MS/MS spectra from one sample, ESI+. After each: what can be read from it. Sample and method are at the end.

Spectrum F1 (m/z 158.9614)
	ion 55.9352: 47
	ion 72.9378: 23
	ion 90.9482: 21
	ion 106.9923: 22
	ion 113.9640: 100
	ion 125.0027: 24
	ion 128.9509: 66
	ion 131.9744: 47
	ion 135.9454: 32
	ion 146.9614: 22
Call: Likely inorganic or metal-containing ion. Elutes at 3.4 min.

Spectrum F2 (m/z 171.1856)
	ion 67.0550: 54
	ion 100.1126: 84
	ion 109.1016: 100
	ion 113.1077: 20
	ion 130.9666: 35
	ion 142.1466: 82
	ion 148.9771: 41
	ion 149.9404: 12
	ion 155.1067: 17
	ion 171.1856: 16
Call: Assigned ions: 113.1077 C6H13N2+, 100.1126 C6H14N+, 67.0550 C5H7+. Likely formula C10H22N2 ([M+H]+, ion C10H23N2+). Elutes at 3.4 min.

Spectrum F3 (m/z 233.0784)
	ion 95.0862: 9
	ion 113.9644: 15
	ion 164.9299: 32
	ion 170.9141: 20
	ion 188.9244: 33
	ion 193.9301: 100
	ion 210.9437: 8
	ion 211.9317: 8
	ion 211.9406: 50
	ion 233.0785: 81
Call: Ion formula C11H14NaO4+; adduct and structure open. This scan alone may not settle the call. Much of the strong signal is not assigned to this ion. Elutes at 3.4 min.

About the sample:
Organism or sample type: Homo sapiens
MS platform: Q Exactive
Study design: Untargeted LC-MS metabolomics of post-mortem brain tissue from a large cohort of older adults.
Material: brain tissue
Title: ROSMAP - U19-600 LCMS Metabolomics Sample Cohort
